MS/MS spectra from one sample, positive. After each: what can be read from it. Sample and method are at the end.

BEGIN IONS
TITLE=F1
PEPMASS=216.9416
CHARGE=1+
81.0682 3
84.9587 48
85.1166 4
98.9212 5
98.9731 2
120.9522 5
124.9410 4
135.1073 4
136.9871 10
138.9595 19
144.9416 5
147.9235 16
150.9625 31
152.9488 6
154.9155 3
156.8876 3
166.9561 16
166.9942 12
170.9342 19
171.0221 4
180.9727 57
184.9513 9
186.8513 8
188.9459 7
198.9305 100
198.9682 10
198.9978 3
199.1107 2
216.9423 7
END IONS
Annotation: Reads as inorganic or metal-containing ion. Observed at 53 s.

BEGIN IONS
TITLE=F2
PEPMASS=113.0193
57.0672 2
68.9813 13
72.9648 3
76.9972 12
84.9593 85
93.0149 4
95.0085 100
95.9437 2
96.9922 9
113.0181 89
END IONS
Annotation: Losses from the precursor: H2O to 95.0085, 2 H2O to 76.9972. Observed at 25 s.

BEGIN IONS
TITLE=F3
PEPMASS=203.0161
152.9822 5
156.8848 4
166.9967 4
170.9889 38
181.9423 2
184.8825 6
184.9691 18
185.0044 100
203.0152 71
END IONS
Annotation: Candidate ion formulas, none certain: C5H8NaO7+ (score 0.52, explains 46%); C11H7O2S+ (score 0.25, explains 46%). If right, neutral C5H8O7, [M+Na]+. Assuming C5H8NaO7+: assigned ions: 185.0044 C5H6NaO6+, 170.9889 C4H4NaO6+. Losses from the precursor: H2O to 185.0044, CH4O to 170.9889. Observed at 14 s.

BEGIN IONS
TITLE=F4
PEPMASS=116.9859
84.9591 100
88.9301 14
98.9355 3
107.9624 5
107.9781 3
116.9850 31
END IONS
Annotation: Reads as inorganic or metal-containing ion. Observed at 3 s.

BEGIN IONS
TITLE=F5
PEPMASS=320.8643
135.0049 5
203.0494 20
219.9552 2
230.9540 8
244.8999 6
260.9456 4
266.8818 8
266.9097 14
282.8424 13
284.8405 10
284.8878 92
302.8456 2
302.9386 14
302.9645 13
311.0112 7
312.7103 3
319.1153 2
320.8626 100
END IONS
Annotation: Reads as inorganic or metal-containing ion. Observed at 112 s.

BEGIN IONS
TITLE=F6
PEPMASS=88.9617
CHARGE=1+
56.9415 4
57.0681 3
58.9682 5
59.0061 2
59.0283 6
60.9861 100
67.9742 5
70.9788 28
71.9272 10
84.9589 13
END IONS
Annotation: Reads as inorganic or metal-containing ion. Observed at 10 s.

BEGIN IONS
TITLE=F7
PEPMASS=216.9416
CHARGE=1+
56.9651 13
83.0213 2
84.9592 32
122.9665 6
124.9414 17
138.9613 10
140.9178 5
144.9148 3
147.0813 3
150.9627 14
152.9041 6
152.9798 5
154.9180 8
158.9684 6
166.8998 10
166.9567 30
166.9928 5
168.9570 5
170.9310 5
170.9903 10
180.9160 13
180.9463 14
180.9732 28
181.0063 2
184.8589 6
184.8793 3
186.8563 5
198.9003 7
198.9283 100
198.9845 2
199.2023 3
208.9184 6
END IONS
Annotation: Reads as inorganic or metal-containing ion. Observed at 23 s.

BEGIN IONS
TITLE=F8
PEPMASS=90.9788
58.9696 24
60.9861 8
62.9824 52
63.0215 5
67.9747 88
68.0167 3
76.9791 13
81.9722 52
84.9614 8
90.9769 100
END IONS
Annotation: Reads as inorganic or metal-containing ion. Observed at 14 s.

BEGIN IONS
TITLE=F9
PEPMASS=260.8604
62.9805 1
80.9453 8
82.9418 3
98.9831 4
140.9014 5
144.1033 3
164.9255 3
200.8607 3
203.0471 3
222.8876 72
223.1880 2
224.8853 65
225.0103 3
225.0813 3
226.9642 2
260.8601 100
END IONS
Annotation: Reads as inorganic or metal-containing ion. Observed at 87 s.

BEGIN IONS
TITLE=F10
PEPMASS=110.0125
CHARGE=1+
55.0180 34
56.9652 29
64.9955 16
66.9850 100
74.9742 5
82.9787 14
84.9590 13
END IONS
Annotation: Reads as inorganic or metal-containing ion. Observed at 115 s.

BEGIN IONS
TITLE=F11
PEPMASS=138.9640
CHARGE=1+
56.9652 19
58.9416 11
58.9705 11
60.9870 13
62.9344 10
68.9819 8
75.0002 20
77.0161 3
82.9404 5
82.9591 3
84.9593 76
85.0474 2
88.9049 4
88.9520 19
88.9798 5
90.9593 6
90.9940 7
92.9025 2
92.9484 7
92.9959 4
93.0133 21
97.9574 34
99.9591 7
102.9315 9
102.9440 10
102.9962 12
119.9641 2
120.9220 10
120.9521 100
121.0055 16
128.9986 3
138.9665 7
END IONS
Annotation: Reads as inorganic or metal-containing ion. Observed at 52 s.

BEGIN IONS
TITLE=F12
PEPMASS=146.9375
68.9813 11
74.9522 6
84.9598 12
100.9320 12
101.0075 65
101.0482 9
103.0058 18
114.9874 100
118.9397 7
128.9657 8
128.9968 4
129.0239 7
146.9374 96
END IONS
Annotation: Reads as inorganic or metal-containing ion. Observed at 49 s.

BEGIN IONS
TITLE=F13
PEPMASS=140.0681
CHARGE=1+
78.9823 6
81.0559 19
82.0634 21
96.0778 56 C4H11NNa+ (loss of CO2)
96.9951 10
103.9945 10
104.0090 3
107.9778 20
116.9306 18
117.9605 8
133.8283 4
140.0669 100 precursor
END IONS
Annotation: Likely formula C5H11NO2 ([M+Na]+, ion C5H11NNaO2+). This scan alone may not settle the call. Observed at 36 s.

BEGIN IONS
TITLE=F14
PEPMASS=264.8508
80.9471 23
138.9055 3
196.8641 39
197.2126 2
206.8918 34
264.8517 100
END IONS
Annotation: Reads as inorganic or metal-containing ion. Observed at 75 s.

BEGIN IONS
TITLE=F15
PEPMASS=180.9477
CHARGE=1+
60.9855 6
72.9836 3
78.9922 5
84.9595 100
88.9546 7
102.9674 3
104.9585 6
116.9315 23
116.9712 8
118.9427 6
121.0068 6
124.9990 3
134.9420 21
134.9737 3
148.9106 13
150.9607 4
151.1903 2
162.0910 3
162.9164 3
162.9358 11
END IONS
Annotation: Reads as inorganic or metal-containing ion. Observed at 4 s.

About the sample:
Organism: Mus musculus
Acquired on: 6545 Q-TOF LC/MS
Treatment: LPS ARDS plus IL4 engineered EVs
Material: bronchoalveolar lavage fluid
Latitude and longitude as deposited: 40.00 N, 83.02 W
Extract: chloroform-methanol-water (1:3:1)
Health: ARDS model
Project: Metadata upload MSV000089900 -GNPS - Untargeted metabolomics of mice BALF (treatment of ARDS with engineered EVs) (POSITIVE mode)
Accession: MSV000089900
